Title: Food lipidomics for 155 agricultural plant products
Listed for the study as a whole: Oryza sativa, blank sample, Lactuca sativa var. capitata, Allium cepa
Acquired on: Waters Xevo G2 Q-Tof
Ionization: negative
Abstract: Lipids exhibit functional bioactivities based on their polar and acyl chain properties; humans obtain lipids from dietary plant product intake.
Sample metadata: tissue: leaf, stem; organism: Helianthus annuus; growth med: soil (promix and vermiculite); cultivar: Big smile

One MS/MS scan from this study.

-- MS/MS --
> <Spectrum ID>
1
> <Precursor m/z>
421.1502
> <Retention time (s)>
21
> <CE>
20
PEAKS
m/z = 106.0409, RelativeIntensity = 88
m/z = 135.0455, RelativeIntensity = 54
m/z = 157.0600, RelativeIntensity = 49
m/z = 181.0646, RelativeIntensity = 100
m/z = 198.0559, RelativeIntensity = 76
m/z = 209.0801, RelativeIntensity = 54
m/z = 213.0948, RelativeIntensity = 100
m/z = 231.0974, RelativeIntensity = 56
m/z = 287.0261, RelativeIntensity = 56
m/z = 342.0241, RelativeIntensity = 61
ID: Ion formula probably C21H25O9-. A better scan would help confirm this. Much of the strong signal is not assigned to this ion.
